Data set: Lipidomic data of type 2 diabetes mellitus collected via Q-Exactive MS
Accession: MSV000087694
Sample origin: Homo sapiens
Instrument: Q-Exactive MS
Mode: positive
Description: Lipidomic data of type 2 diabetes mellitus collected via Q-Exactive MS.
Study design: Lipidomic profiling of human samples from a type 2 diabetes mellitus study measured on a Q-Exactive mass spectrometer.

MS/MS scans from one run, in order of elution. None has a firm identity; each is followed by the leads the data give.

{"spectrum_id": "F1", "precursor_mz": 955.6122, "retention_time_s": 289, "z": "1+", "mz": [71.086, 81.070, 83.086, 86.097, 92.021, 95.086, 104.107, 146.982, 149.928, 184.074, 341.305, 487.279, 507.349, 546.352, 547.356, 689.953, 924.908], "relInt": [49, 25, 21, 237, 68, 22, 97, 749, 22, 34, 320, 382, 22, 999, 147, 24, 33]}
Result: Low-mass fragments fit 104.107 C5H14NO+, 86.097 C5H12N+. No confident formula. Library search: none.

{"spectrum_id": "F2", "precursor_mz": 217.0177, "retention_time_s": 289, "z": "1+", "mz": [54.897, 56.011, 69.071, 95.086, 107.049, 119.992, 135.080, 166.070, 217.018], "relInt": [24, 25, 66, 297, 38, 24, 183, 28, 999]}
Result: Low-mass fragments fit 107.049 C7H7O+. No confident formula. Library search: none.

{"spectrum_id": "F3", "precursor_mz": 88.0762, "retention_time_s": 290, "z": "1+", "mz": [70.066, 71.050, 72.045, 72.081, 72.999, 88.076], "relInt": [352, 17, 134, 21, 20, 999], "ion": ["C4H8N+ (loss of H2O)", "C4H7O+ (loss of NH3)", "C3H6NO+ (loss of CH4)", "", "", "C4H10NO+ precursor"]}
Result: C4H10NO+; most likely C4H9NO as [M+H]+. No structure assigned.

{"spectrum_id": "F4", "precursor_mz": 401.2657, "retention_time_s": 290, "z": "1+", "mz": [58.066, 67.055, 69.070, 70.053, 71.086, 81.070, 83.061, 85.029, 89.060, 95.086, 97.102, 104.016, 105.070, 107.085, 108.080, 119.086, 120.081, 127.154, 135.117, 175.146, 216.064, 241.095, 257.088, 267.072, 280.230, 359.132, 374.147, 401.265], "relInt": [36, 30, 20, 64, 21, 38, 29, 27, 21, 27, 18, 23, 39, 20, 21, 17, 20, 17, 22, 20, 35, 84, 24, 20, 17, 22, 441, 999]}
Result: Ion formula C23H38NaO4+; adduct and structure open. This ion alone may not settle the call.

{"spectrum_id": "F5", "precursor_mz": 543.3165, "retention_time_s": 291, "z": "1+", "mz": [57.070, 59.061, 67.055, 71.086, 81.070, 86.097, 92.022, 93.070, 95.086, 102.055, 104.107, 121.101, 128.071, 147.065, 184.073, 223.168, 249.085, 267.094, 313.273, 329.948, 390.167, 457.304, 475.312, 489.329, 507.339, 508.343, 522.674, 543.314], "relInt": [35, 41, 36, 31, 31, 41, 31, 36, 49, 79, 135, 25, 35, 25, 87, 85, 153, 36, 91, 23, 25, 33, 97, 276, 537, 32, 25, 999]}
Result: Low-mass fragments fit 128.071 C6H10NO2+, 104.107 C5H14NO+, 102.055 C4H8NO2+, 95.086 C7H11+, 93.070 C7H9+, 86.097 C5H12N+, 81.070 C6H9+, 71.086 C5H11+, 67.055 C5H7+, 59.061 C2H7N2+, 57.070 C4H9+. Commonly read as 104.107 (choline), though other structures fit. No confident formula. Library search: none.

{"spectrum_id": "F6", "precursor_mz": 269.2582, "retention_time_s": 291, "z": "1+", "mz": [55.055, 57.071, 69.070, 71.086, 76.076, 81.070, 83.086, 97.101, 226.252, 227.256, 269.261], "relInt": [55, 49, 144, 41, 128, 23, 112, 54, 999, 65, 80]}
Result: Tentative composition C16H33N2O+.

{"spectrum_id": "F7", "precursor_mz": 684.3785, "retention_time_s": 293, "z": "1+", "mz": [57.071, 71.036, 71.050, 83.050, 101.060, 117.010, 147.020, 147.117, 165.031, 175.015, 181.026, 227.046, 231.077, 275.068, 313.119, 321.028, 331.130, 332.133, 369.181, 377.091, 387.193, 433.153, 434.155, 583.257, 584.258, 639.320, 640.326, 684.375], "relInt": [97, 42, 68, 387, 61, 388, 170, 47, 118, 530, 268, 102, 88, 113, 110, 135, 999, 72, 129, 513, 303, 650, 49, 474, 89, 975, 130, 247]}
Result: Low-mass fragments fit 101.060 C5H9O2+, 83.050 C5H7O+, 71.050 C4H7O+. No confident formula. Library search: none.

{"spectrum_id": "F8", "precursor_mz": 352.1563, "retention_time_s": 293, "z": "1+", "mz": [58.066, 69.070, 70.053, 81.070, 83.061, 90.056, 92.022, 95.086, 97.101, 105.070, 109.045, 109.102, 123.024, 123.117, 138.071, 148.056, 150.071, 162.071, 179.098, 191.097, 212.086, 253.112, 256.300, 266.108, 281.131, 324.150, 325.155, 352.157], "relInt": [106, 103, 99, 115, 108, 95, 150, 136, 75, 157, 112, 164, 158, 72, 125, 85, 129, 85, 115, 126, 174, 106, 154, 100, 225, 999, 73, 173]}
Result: Low-mass fragments fit 123.117 C9H15+, 109.102 C8H13+, 105.070 C8H9+, 97.101 C7H13+, 95.086 C7H11+, 90.056 C3H8NO2+, 83.061 C4H7N2+, 81.070 C6H9+, 69.070 C5H9+. No confident formula. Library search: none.

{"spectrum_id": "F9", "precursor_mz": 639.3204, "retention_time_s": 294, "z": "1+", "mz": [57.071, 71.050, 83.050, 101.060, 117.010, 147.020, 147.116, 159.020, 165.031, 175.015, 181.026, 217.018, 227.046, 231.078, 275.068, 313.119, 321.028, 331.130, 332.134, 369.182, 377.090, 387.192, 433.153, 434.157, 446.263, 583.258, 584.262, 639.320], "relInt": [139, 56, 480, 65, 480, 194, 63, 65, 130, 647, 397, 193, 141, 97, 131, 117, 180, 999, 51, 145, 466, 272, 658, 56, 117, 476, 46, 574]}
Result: Low-mass fragments fit 101.060 C5H9O2+, 83.050 C5H7O+, 71.050 C4H7O+. No confident formula. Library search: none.

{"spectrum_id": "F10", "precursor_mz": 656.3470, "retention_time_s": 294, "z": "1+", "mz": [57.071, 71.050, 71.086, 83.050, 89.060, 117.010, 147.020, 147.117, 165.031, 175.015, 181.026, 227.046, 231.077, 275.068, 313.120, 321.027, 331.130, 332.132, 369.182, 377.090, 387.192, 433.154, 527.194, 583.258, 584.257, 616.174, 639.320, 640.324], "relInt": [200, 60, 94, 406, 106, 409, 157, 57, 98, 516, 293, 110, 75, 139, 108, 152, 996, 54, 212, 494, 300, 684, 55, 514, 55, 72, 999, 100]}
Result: Low-mass fragments fit 147.117 C11H15+, 89.060 C4H9O2+, 83.050 C5H7O+, 71.086 C5H11+, 71.050 C4H7O+. No confident formula. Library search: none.

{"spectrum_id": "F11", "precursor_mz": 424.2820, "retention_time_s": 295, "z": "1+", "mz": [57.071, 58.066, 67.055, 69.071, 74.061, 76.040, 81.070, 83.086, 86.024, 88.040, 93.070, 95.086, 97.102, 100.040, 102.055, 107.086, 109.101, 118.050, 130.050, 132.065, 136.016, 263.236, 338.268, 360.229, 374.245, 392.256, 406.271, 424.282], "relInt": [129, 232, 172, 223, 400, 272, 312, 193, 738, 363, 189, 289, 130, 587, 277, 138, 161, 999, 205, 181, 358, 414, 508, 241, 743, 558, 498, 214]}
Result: Low-mass fragments fit 132.065 C5H10NO3+, 118.050 C4H8NO3+, 109.101 C8H13+, 107.086 C8H11+, 102.055 C4H8NO2+, 100.040 C4H6NO2+, 97.102 C7H13+, 95.086 C7H11+, 93.070 C7H9+, 88.040 C3H6NO2+, 86.024 C3H4NO2+, 83.086 C6H11+, 81.070 C6H9+, 76.040 C2H6NO2+, 74.061 C3H8NO+, 69.071 C5H9+. No confident formula. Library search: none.

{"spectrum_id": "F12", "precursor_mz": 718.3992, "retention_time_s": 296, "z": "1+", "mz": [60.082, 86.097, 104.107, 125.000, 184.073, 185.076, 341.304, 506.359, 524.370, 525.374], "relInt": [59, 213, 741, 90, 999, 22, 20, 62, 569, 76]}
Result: Low-mass fragments fit 104.107 C5H14NO+, 86.097 C5H12N+. Commonly read as 104.107 (choline), though other structures fit. No confident formula. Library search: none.

{"spectrum_id": "F13", "precursor_mz": 353.3407, "retention_time_s": 297, "z": "1+", "mz": [55.055, 57.071, 59.050, 67.055, 69.071, 71.086, 81.070, 83.086, 85.065, 90.055, 92.021, 95.086, 97.102, 103.076, 107.086, 109.101, 111.117, 121.101, 123.117, 125.132, 135.117, 137.133, 149.132, 151.148, 191.179, 324.151, 325.154, 353.342], "relInt": [141, 170, 205, 93, 999, 158, 276, 493, 92, 106, 85, 432, 364, 743, 77, 818, 289, 71, 353, 90, 100, 190, 105, 249, 81, 87, 144, 536], "ion": ["C4H7+", "C4H9+", "C3H7O+", "C5H7+", "C5H9+", "C5H11+", "C6H9+", "C6H11+", "C5H9O+", "", "", "C7H11+", "C7H13+", "C5H11O2+", "C8H11+", "C8H13+", "C8H15+", "C9H13+", "C9H15+", "C9H17+", "C10H15+", "C10H17+", "C11H17+", "C11H19+", "C14H23+", "", "", "C23H45O2+ precursor"]}
Result: C23H45O2+; most likely C23H44O2 as [M+H]+. No structure assigned.

{"spectrum_id": "F14", "precursor_mz": 669.3306, "retention_time_s": 297, "z": "1+", "mz": [55.055, 57.071, 83.050, 92.022, 98.984, 129.070, 147.080, 147.117, 175.015, 181.026, 182.029, 184.074, 189.031, 227.046, 241.061, 245.093, 257.057, 283.110, 313.119, 314.124, 369.182, 370.185, 501.143, 557.204, 613.269, 614.269, 669.330], "relInt": [61, 133, 724, 62, 47, 57, 28, 129, 82, 999, 21, 27, 336, 189, 87, 109, 45, 126, 508, 22, 516, 27, 46, 156, 445, 75, 795], "ion": ["C4H7+", "C4H9+", "C5H7O+", "", "H4O4P+", "C10H9+", "", "C11H15+", "C6H8O4P+", "C5H10O5P+", "", "", "C7H10O4P+", "C10H12O4P+", "", "", "C11H14O5P+", "C14H20O4P+", "", "", "", "", "C22H31O9P2+", "", "C30H47O9P2+ (loss of C4H8)", "", "C34H55O9P2+ precursor"]}
Result: C34H55O9P2+; most likely C34H54O9P2 as [M+H]+. No structure assigned.
Candidates for C34H54O9P2 [M+H]+, with the chance of each: COP(=O)(OCC1(CO)COP(=O)(Oc2ccc(C(C)(C)C)cc2C(C)(C)C)OC1)Oc1ccc(C(C)(C)C)cc1C(C)(C)C (in silico): 19%; other: 81%

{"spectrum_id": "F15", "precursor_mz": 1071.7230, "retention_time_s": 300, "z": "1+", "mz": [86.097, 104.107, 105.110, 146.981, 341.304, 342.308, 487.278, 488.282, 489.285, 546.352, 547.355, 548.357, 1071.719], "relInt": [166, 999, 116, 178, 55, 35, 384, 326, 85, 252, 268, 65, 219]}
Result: Ion formula C52H108N2NaO14P2+; adduct and structure open. What was isolated is the M+2 isotope of that ion.

{"spectrum_id": "F16", "precursor_mz": 443.3275, "retention_time_s": 302, "z": "1+", "mz": [57.071, 71.086, 81.070, 85.102, 95.086, 118.065, 130.065, 132.081, 144.081, 146.060, 159.091, 170.060, 188.070, 189.074, 205.097, 206.101, 397.322, 443.326], "relInt": [24, 32, 27, 22, 24, 24, 59, 62, 40, 272, 395, 41, 999, 52, 435, 29, 51, 93], "ion": ["", "", "", "", "", "", "C9H8N+", "C9H10N+", "C10H10N+", "C9H8NO+", "C10H11N2+", "C11H8NO+", "C11H10NO2+", "", "C11H13N2O2+", "", "C26H41N2O+ (loss of CH2O2)", "C27H43N2O3+ precursor"]}
Result: [M+H]+ of C27H42N2O3; a weak lead is C16:0 N-Acyl Tryptophan, CCCCCCCCCCCCCCCC(=O)NC(Cc1c[nH]c2ccccc12)C(=O)O or something close to it.
Candidates for C27H42N2O3 [M+H]+, with the chance of each: C16:0 N-Acyl Tryptophan, CCCCCCCCCCCCCCCC(=O)NC(Cc1c[nH]c2ccccc12)C(=O)O: 68%; other: 32%

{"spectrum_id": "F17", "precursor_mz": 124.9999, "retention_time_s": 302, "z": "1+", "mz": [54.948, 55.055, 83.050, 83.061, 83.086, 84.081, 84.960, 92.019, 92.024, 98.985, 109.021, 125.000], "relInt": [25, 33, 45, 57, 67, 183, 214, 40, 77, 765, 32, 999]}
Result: No confident formula. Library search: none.

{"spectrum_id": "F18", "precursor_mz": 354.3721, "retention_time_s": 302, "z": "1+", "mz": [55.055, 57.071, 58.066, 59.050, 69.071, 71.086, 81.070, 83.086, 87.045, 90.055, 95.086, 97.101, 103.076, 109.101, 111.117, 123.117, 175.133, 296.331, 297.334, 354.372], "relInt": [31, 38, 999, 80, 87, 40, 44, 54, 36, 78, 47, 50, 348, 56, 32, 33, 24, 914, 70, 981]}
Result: Tentative composition C23H48NO+. A better scan would help confirm this.

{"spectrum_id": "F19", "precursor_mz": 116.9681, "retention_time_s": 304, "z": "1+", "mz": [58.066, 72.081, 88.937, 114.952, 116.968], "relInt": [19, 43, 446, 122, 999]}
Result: Reads as inorganic or metal-containing ion.
